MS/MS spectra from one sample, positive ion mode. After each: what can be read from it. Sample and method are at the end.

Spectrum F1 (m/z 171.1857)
mz: 55.0547, rel: 4
mz: 69.0702, rel: 3
mz: 72.0447, rel: 9
mz: 72.0810, rel: 13, id: C4H10N+
mz: 83.0857, rel: 5, id: C6H11+
mz: 86.0965, rel: 9, id: C5H12N+
mz: 88.9526, rel: 5
mz: 89.0710, rel: 9
mz: 93.0698, rel: 6, id: C7H9+
mz: 100.1121, rel: 100, id: C6H14N+
mz: 101.1155, rel: 6
mz: 109.1014, rel: 8
mz: 111.0806, rel: 8
mz: 113.1074, rel: 27, id: C6H13N2+
mz: 122.0196, rel: 5
mz: 125.0963, rel: 7
mz: 130.9666, rel: 8
mz: 137.0964, rel: 4
mz: 141.1390, rel: 3
mz: 142.1467, rel: 89
mz: 143.1499, rel: 7
mz: 148.9771, rel: 9
mz: 150.0142, rel: 7
mz: 154.1228, rel: 12
mz: 171.1856, rel: 20, id: precursor
Which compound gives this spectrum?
Ion C10H23N2+, likely [M+H]+ of C10H22N2; structure open. RT = 180 s.
Structure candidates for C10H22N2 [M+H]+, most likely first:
N,N,N',N'-tetraethylethene-1,2-diamine, CCN(C=CN(CC)CC)CC, p=0.15
none of these, p=0.85

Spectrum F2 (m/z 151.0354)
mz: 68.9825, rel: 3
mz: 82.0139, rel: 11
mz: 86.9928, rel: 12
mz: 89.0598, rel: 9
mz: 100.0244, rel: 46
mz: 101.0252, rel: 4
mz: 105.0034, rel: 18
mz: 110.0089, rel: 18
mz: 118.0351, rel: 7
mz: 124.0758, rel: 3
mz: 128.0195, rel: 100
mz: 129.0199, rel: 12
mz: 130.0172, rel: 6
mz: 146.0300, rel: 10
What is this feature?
Reads as magnesium adduct ion (MgC5H7N2O2+). RT = 181 s

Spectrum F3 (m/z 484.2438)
mz: 55.0547, rel: 16, id: C4H7+
mz: 70.0654, rel: 47, id: C4H8N+
mz: 72.0810, rel: 29, id: C4H10N+
mz: 81.0337, rel: 19, id: C5H5O+
mz: 83.0857, rel: 22, id: C6H11+
mz: 84.0808, rel: 25, id: C5H10N+
mz: 86.0965, rel: 100, id: C5H12N+
mz: 101.0598, rel: 13, id: C5H9O2+
mz: 108.0809, rel: 18, id: C7H10N+
mz: 110.0713, rel: 13, id: C5H8N3+
mz: 116.0707, rel: 23, id: C5H10NO2+
mz: 120.0809, rel: 27, id: C8H10N+
mz: 126.0916, rel: 31, id: C7H12NO+
mz: 136.0760, rel: 71, id: C8H10NO+
mz: 143.1181, rel: 16, id: C7H15N2O+
mz: 150.0917, rel: 14, id: C9H12NO+
mz: 168.1019, rel: 37, id: C9H14NO2+
mz: 180.1020, rel: 23, id: C10H14NO2+
mz: 194.0818, rel: 14, id: C10H12NO3+
mz: 194.1054, rel: 53, id: C10H14N2O2+•
mz: 242.1498, rel: 26, id: C11H20N3O3+
mz: 260.1280, rel: 13, id: C15H18NO3+
mz: 313.1543, rel: 28, id: C18H21N2O3+
mz: 321.1816, rel: 15, id: C17H25N2O4+
mz: 341.1495, rel: 27, id: C19H21N2O4+
mz: 342.1534, rel: 13
mz: 359.1610, rel: 47, id: C19H23N2O5+
mz: 484.2440, rel: 40, id: precursor
What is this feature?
Best ion formula, uncertain: C26H34N3O6+. RT = 181 s

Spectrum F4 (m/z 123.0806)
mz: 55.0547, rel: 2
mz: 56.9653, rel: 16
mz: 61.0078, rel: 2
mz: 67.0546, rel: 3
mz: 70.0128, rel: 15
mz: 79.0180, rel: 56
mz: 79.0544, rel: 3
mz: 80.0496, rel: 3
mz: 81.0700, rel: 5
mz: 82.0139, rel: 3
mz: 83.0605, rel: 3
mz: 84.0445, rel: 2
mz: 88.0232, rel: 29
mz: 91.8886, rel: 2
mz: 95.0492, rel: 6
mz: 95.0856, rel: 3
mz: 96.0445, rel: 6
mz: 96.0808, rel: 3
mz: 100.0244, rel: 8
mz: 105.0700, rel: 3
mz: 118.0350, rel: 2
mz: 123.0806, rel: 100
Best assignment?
Ion C8H11O+, likely [M+H]+ of C8H10O; structure open. RT = 181 s

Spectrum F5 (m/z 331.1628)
mz: 70.0655, rel: 4, id: C4H8N+
mz: 72.0811, rel: 5, id: C4H10N+
mz: 81.0338, rel: 6, id: C5H5O+
mz: 83.0857, rel: 4, id: C6H11+
mz: 86.0965, rel: 10, id: C5H12N+
mz: 93.0700, rel: 4, id: C7H9+
mz: 95.0491, rel: 4, id: C6H7O+
mz: 107.0855, rel: 4, id: C8H11+
mz: 113.0597, rel: 4, id: C6H9O2+
mz: 123.0442, rel: 5, id: C7H7O2+
mz: 135.0809, rel: 3, id: C9H11O+
mz: 137.0600, rel: 5, id: C8H9O2+
mz: 149.0600, rel: 11, id: C9H9O2+
mz: 160.0757, rel: 4, id: C10H10NO+
mz: 162.0551, rel: 4, id: C9H8NO2+
mz: 169.0862, rel: 4, id: C9H13O3+
mz: 172.1333, rel: 6, id: C9H18NO2+
mz: 203.0710, rel: 4, id: C12H11O3+
mz: 206.0794, rel: 4, id: C9H13NNaO3+
mz: 236.0899, rel: 5, id: C10H15NNaO4+
mz: 258.0356, rel: 13
mz: 269.0803, rel: 4
mz: 276.0451, rel: 4
mz: 286.1442, rel: 4
mz: 295.0965, rel: 5
mz: 314.1031, rel: 5
mz: 314.1390, rel: 5
mz: 331.1628, rel: 100, id: precursor
Best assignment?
Best ion formula, uncertain: C16H24N2NaO4+. This scan alone may not settle the call. RT = 182 s

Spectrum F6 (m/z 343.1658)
mz: 55.0547, rel: 5, id: C4H7+
mz: 70.0655, rel: 11, id: C4H8N+
mz: 71.0495, rel: 4, id: C4H7O+
mz: 72.0811, rel: 12, id: C4H10N+
mz: 81.0336, rel: 6, id: C5H5O+
mz: 83.0492, rel: 8, id: C5H7O+
mz: 86.0965, rel: 28, id: C5H12N+
mz: 93.0699, rel: 5, id: C7H9+
mz: 95.0854, rel: 4, id: C7H11+
mz: 96.0444, rel: 100, id: C5H6NO+
mz: 97.0478, rel: 8
mz: 97.0647, rel: 5, id: C6H9O+
mz: 98.0965, rel: 6, id: C6H12N+
mz: 107.0856, rel: 4, id: C8H11+
mz: 112.1122, rel: 16, id: C7H14N+
mz: 114.0552, rel: 8, id: C5H8NO2+
mz: 120.0810, rel: 44, id: C8H10N+
mz: 126.0915, rel: 5, id: C7H12NO+
mz: 130.0654, rel: 5, id: C9H8N+
mz: 132.1021, rel: 6, id: C6H14NO2+
mz: 146.0603, rel: 44, id: C9H8NO+
mz: 147.0637, rel: 6
mz: 164.0706, rel: 5, id: C9H10NO2+
mz: 166.0866, rel: 16, id: C9H12NO2+
mz: 183.1498, rel: 13
mz: 192.0657, rel: 6, id: C10H10NO3+
mz: 327.1676, rel: 6
mz: 343.1653, rel: 81, id: precursor
What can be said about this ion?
Ion C19H23N2O4+, likely [M+H]+ of C19H22N2O4; structure open. Likely class: Carboxylic acids and derivatives. RT = 182 s

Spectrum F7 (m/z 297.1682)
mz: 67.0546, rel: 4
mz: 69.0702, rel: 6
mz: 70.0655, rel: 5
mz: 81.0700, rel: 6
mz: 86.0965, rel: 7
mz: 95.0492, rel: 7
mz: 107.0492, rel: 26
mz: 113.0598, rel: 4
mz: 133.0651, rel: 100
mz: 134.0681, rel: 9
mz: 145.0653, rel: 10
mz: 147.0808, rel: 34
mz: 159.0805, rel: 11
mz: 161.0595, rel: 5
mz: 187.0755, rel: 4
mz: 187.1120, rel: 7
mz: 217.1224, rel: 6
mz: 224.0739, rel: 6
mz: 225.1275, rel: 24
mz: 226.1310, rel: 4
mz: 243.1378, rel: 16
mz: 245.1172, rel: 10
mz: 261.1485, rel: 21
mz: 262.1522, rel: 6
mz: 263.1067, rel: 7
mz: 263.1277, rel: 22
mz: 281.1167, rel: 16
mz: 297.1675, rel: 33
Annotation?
Neutral losses: 2 H2O to 261.1485, 3 H2O to 243.1378. Fragments with one fitting formula: 107.0492 C7H7O+, 95.0492 C6H7O+, 86.0965 C5H12N+, 81.0700 C6H9+, 69.0702 C5H9+. RT = 183 s

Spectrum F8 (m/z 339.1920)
mz: 126.0916, rel: 8, id: C7H12NO+
mz: 136.0761, rel: 11, id: C8H10NO+
mz: 150.0549, rel: 3
mz: 152.0708, rel: 5, id: C8H10NO2+
mz: 164.0706, rel: 100, id: C9H10NO2+
mz: 165.0741, rel: 12
mz: 182.0815, rel: 67, id: C9H12NO3+
mz: 183.0849, rel: 7
mz: 289.1546, rel: 7, id: C16H21N2O3+
What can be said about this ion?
Best ion formula, uncertain: C17H27N2O5+. Another ion of the same compound would help confirm this. RT = 183 s

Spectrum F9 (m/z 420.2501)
mz: 55.0547, rel: 6, id: C4H7+
mz: 70.0654, rel: 11, id: C4H8N+
mz: 72.0811, rel: 30, id: C4H10N+
mz: 81.0336, rel: 7, id: C5H5O+
mz: 83.0856, rel: 10, id: C6H11+
mz: 84.0809, rel: 7, id: C5H10N+
mz: 86.0965, rel: 14, id: C5H12N+
mz: 108.0809, rel: 11, id: C7H10N+
mz: 120.0810, rel: 22, id: C8H10N+
mz: 126.0917, rel: 10, id: C7H12NO+
mz: 128.0709, rel: 7, id: C6H10NO2+
mz: 150.0914, rel: 6, id: C9H12NO+
mz: 162.0913, rel: 10, id: C10H12NO+
mz: 168.1021, rel: 25, id: C9H14NO2+
mz: 180.1021, rel: 46, id: C10H14NO2+
mz: 194.1056, rel: 15, id: C10H14N2O2+•
mz: 224.1280, rel: 7, id: C12H18NO3+
mz: 249.1596, rel: 21, id: C14H21N2O2+
mz: 251.0913, rel: 5, id: C13H15O5+
mz: 260.1393, rel: 6, id: C14H18N3O2+
mz: 261.1598, rel: 7, id: C15H21N2O2+
mz: 277.1548, rel: 18, id: C15H21N2O3+
mz: 295.1654, rel: 27, id: C15H23N2O4+
mz: 303.1707, rel: 7, id: C17H23N2O3+
mz: 305.1862, rel: 6, id: C17H25N2O3+
mz: 321.1808, rel: 24, id: C17H25N2O4+
mz: 374.2436, rel: 6, id: C21H32N3O3+
mz: 420.2491, rel: 100, id: precursor
Annotation?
Best ion formula, uncertain: C22H34N3O5+. This scan alone may not settle the call. RT = 184 s

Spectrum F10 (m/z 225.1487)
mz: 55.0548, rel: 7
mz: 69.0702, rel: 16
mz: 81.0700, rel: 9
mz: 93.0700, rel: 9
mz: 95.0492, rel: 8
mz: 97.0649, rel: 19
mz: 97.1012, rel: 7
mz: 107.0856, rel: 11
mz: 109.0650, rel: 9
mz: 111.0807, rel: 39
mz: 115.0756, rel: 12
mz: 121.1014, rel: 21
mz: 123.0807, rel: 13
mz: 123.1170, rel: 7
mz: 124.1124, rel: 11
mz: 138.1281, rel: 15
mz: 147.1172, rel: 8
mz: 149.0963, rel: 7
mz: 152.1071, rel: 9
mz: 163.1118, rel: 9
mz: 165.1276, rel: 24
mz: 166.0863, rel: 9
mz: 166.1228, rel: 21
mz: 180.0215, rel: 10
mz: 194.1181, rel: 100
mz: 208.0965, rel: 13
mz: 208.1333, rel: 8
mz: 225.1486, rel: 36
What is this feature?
Ion C13H21O3+, likely [M+H]+ of C13H20O3; structure open. RT = 184 s

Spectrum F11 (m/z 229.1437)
mz: 67.0546, rel: 10, id: C5H7+
mz: 69.0702, rel: 8, id: C5H9+
mz: 81.0701, rel: 24, id: C6H9+
mz: 83.0857, rel: 9, id: C6H11+
mz: 95.0856, rel: 8, id: C7H11+
mz: 97.0649, rel: 9, id: C6H9O+
mz: 105.0700, rel: 18, id: C8H9+
mz: 107.0856, rel: 10, id: C8H11+
mz: 109.0650, rel: 15, id: C7H9O+
mz: 109.1013, rel: 7, id: C8H13+
mz: 114.0554, rel: 10
mz: 119.0859, rel: 15, id: C9H11+
mz: 121.1016, rel: 18, id: C9H13+
mz: 123.1170, rel: 24, id: C9H15+
mz: 126.0552, rel: 8
mz: 147.1171, rel: 100, id: C11H15+
mz: 148.1203, rel: 10
mz: 157.1013, rel: 18, id: C12H13+
mz: 165.1277, rel: 43, id: C11H17O+
mz: 175.1120, rel: 23, id: C12H15O+
mz: 182.1180, rel: 41
mz: 183.1210, rel: 12
mz: 185.0712, rel: 11
mz: 193.1229, rel: 13, id: C12H17O2+
mz: 194.1181, rel: 20
mz: 211.1331, rel: 13, id: C12H19O3+
mz: 212.1283, rel: 7
mz: 229.1435, rel: 86, id: precursor
What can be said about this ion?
Tentatively the lipid FA 12:2;O2 (C12H20O4, [M+H]+). RT = 185 s

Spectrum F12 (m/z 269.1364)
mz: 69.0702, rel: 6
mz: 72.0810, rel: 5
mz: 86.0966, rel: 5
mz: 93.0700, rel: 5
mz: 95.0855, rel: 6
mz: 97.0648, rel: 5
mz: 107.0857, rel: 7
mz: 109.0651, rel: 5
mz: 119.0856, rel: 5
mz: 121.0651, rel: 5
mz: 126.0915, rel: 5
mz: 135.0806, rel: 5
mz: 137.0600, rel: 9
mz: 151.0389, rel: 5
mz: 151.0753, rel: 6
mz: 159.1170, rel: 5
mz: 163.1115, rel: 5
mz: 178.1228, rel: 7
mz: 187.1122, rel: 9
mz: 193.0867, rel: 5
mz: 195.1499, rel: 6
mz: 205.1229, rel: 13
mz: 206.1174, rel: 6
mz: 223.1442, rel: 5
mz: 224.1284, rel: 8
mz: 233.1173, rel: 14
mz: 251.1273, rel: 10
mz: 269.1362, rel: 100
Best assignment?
Neutral losses: H2O to 251.1273. Fragments with one fitting formula: 159.1170 C12H15+, 126.0915 C7H12NO+, 119.0856 C9H11+, 107.0857 C8H11+, 97.0648 C6H9O+, 95.0855 C7H11+, 93.0700 C7H9+, 86.0966 C5H12N+, 72.0810 C4H10N+, 69.0702 C5H9+. RT = 185 s

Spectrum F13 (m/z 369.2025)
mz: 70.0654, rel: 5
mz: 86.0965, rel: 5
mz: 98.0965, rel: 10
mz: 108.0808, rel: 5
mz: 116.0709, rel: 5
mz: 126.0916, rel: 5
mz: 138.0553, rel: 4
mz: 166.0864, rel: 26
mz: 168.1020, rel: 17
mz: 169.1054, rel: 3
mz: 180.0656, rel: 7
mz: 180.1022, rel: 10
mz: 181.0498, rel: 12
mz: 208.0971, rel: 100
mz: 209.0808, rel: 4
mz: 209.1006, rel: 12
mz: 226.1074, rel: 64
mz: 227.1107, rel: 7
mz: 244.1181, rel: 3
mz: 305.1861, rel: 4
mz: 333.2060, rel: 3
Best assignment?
Candidate ion formulas, none certain: C18H29N2O6+ (86% of fragment height). Fragments with one fitting formula: 126.0916 C7H12NO+, 108.0808 C7H10N+, 98.0965 C6H12N+, 86.0965 C5H12N+. RT = 186 s

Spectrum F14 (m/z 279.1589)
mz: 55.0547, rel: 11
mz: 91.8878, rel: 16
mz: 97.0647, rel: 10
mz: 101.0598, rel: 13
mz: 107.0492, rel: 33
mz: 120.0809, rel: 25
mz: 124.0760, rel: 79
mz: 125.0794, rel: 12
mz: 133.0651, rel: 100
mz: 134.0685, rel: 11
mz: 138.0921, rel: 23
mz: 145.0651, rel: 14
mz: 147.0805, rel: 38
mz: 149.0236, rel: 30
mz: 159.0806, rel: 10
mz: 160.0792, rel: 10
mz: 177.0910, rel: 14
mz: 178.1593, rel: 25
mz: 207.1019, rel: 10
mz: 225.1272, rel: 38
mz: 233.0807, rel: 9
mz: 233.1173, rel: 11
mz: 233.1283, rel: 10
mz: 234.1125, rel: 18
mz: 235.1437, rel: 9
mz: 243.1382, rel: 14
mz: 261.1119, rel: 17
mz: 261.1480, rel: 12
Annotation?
Candidate ion formulas, none certain: C10H24N4O3P+ (84% of fragment height). Neutral losses: H2O to 261.1480, 2 H2O to 243.1382, C2H6O to 233.1173, 3 H2O to 225.1272. Fragments with one fitting formula: 120.0809 C8H10N+, 107.0492 C7H7O+, 101.0598 C5H9O2+, 97.0647 C6H9O+, 55.0547 C4H7+. RT = 187 s

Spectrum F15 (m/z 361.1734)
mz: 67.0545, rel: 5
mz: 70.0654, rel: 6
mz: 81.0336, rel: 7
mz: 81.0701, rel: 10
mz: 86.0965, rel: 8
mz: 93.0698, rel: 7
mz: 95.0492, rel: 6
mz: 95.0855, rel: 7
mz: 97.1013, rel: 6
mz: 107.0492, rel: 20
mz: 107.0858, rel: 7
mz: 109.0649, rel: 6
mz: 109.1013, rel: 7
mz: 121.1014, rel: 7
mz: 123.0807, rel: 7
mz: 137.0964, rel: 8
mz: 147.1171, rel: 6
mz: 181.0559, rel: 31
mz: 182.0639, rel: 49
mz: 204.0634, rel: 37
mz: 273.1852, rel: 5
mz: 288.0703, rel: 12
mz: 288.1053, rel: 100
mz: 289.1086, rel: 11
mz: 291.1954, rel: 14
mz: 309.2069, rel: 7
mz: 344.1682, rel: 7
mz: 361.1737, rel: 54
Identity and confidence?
Fragments with one fitting formula: 147.1171 C11H15+, 137.0964 C9H13O+, 123.0807 C8H11O+, 121.1014 C9H13+, 109.1013 C8H13+, 109.0649 C7H9O+, 107.0858 C8H11+, 107.0492 C7H7O+, 97.1013 C7H13+, 95.0855 C7H11+, 95.0492 C6H7O+, 93.0698 C7H9+, 86.0965 C5H12N+, 81.0701 C6H9+, 81.0336 C5H5O+, 70.0654 C4H8N+, 67.0545 C5H7+. RT = 187 s

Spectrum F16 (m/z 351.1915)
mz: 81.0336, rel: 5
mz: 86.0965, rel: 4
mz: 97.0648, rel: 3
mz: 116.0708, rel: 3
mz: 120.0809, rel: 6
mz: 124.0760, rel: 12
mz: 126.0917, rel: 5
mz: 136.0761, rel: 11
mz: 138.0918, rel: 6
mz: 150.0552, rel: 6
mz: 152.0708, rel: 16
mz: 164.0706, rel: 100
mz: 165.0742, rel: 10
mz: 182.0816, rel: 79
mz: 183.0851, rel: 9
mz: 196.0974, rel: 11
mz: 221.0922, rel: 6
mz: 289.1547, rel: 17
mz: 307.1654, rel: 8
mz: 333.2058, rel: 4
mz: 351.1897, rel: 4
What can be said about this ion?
Candidate ion formulas, none certain: C18H27N2O5+ (88% of fragment height). If right, neutral C18H26N2O5, [M+H]+. Assuming C18H27N2O5+: fragments: 307.1654 C16H23N2O4+, 289.1547 C16H21N2O3+, 221.0922 C11H13N2O3+, 196.0974 C10H14NO3+, 182.0816 C9H12NO3+, 164.0706 C9H10NO2+, 152.0708 C8H10NO2+, 150.0552 C8H8NO2+, 138.0918 C8H12NO+, 136.0761 C8H10NO+, 126.0917 C7H12NO+, 124.0760 C7H10NO+, 120.0809 C8H10N+, 86.0965 C5H12N+, 81.0336 C5H5O+. RT = 188 s

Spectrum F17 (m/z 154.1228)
mz: 51.9405, rel: 1
mz: 55.0547, rel: 1, id: C4H7+
mz: 57.0704, rel: 1, id: C4H9+
mz: 67.0546, rel: 2, id: C5H7+
mz: 69.0701, rel: 1, id: C5H9+
mz: 70.0654, rel: 1, id: C4H8N+
mz: 72.0810, rel: 7, id: C4H10N+
mz: 72.9374, rel: 4
mz: 81.0700, rel: 1, id: C6H9+
mz: 83.9298, rel: 1
mz: 85.9455, rel: 1
mz: 90.9477, rel: 1
mz: 93.0699, rel: 1, id: C7H9+
mz: 95.0856, rel: 6, id: C7H11+
mz: 97.0648, rel: 1, id: C6H9O+
mz: 102.9482, rel: 1
mz: 109.1014, rel: 4, id: C8H13+
mz: 110.0603, rel: 1, id: C6H8NO+
mz: 111.0442, rel: 1
mz: 111.0806, rel: 1, id: C7H11O+
mz: 113.9639, rel: 10
mz: 119.9511, rel: 1
mz: 126.9723, rel: 1
mz: 131.9513, rel: 1
mz: 131.9745, rel: 3
mz: 137.0964, rel: 1, id: C9H13O+
mz: 149.9617, rel: 1
mz: 154.1228, rel: 100, id: precursor
Identity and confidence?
Ion C9H16NO+, likely [M+H]+ of C9H15NO; structure open. RT = 189 s

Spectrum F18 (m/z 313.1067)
mz: 55.0547, rel: 9, id: C4H7+
mz: 81.0701, rel: 12, id: C6H9+
mz: 83.0856, rel: 11, id: C6H11+
mz: 86.0965, rel: 9
mz: 101.0598, rel: 12, id: C5H9O2+
mz: 107.0493, rel: 8, id: C7H7O+
mz: 111.0443, rel: 12, id: C6H7O2+
mz: 126.0916, rel: 51
mz: 129.0547, rel: 10, id: C6H9O3+
mz: 133.0651, rel: 51, id: C9H9O+
mz: 134.0684, rel: 9
mz: 145.0651, rel: 7, id: C10H9O+
mz: 147.0654, rel: 7, id: C6H11O4+
mz: 147.0803, rel: 8, id: C10H11O+
mz: 149.0599, rel: 35, id: C9H9O2+
mz: 163.0754, rel: 9, id: C10H11O2+
mz: 221.0962, rel: 12, id: C16H13O+
mz: 225.0913, rel: 7, id: C15H13O2+
mz: 236.1285, rel: 8
mz: 249.0908, rel: 14, id: C17H13O2+
mz: 253.0862, rel: 9, id: C16H13O3+
mz: 259.1328, rel: 12
mz: 267.1016, rel: 43, id: C17H15O3+
mz: 268.1048, rel: 7
mz: 277.0862, rel: 7, id: C18H13O3+
mz: 295.0964, rel: 100, id: C18H15O4+
mz: 296.1000, rel: 23
mz: 298.0471, rel: 8
What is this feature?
Ion C18H17O5+, likely [M+H]+ of C18H16O5; structure open. RT = 189 s

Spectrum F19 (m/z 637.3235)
mz: 271.1442, rel: 7, id: C16H19N2O2+
mz: 285.1595, rel: 3
mz: 343.1654, rel: 34, id: C19H23N2O4+
mz: 344.1730, rel: 100, id: C19H24N2O4+•
mz: 345.1765, rel: 20
mz: 469.2575, rel: 4
mz: 637.3233, rel: 4, id: precursor
Which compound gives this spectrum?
Ion C34H45N4O8+, likely [2M+H]+ of C17H22N2O4; structure open. Another ion of the same compound would help confirm this. RT = 190 s

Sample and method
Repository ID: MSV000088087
